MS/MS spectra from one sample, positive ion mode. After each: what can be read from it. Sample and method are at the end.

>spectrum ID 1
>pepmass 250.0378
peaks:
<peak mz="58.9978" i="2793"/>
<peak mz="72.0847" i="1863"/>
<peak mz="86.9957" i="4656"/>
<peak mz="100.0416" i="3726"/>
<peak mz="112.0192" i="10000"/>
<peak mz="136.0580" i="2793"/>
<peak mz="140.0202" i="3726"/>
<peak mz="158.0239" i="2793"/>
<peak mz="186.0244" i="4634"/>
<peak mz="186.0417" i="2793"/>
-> Best ion formula, uncertain: C8H12NO6S+. RT = 485 s

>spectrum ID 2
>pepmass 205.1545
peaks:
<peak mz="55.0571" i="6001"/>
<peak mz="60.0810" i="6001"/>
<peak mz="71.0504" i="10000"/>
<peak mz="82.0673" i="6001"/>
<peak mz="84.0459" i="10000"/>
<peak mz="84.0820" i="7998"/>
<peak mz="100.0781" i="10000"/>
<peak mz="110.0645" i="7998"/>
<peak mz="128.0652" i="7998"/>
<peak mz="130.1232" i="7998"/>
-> The ion is C9H21N2O3+. This scan alone may not settle the call. Some main peaks are unassigned, so the spectrum may be mixed. RT = 482 s

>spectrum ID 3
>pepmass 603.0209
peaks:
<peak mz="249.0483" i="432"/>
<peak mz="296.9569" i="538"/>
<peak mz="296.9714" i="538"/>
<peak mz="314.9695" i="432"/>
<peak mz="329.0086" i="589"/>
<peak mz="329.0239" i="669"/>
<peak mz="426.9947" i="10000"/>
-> Best ion formula, uncertain: C15H22N2NaO18P2+. Another ion of the same compound would help confirm this. (p = 0.74). RT = 483 s

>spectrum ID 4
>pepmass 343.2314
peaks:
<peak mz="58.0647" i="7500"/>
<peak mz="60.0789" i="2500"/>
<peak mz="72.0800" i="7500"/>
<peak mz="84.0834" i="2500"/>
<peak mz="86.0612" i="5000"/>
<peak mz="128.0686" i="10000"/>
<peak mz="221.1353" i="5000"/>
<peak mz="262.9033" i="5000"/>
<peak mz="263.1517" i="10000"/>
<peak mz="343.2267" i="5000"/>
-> Fragments with one fitting formula: 86.0612 C4H8NO+, 72.0800 C4H10N+, 58.0647 C3H8N+. The spectrum may be mixed. RT = 488 s

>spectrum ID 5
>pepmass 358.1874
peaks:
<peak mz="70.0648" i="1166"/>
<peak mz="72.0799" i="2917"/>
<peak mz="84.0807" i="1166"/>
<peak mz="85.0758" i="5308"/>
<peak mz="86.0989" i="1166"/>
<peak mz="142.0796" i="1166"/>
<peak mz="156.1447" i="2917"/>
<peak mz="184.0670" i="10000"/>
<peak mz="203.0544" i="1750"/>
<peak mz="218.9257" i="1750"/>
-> Fragments with one fitting formula: 85.0758 C4H9N2+, 84.0807 C5H10N+, 72.0799 C4H10N+, 70.0648 C4H8N+. RT = 488 s

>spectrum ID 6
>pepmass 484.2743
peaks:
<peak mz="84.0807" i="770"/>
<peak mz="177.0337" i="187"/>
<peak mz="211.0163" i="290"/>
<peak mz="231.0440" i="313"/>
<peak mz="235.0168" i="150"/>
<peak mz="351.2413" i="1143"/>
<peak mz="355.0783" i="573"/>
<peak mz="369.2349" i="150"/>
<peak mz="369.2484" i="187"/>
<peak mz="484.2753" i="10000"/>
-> Fragments with one fitting formula: 84.0807 C5H10N+. Commonly read as 84.0807 (lysine or pipecolate immonium), though other structures fit. RT = 485 s

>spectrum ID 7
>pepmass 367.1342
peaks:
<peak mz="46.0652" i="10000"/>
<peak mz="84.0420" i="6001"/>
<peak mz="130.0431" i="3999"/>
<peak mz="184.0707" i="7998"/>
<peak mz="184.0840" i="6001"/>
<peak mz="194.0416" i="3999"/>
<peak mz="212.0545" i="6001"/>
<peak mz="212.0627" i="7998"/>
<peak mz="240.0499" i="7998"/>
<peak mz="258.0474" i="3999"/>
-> The ion at 184.0707 would be the monomer if this is a proton-bound dimer. Fragments with one fitting formula: 46.0652 C2H8N+. RT = 484 s

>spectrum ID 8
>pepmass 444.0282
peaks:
<peak mz="136.0596" i="993"/> "C4H10NO4+"
<peak mz="152.0542" i="10000"/> "C4H10NO5+"
<peak mz="426.0692" i="596"/>
-> [M+H]+ of C10H15N5O11P2; best candidate, uncertain: Guanosine diphosphate, Nc1nc(=O)c2ncn(C3OC(COP(=O)(O)OP(=O)(O)O)C(O)C3O)c2[nH]1. Likely class: Purine nucleotides. (p = 0.68). RT = 486 s.
Candidates for C10H15N5O11P2 [M+H]+, with the chance of each: Guanosine diphosphate, Nc1nc(=O)c2ncn(C3OC(COP(=O)(O)OP(=O)(O)O)C(O)C3O)c2[nH]1 68%; not listed 32%

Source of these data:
Species: Homo sapiens
MS platform: ABI Sciex 6600 TripleTOF
Genotype: circLARP2 knockout
Material: Cultured cells
Strain: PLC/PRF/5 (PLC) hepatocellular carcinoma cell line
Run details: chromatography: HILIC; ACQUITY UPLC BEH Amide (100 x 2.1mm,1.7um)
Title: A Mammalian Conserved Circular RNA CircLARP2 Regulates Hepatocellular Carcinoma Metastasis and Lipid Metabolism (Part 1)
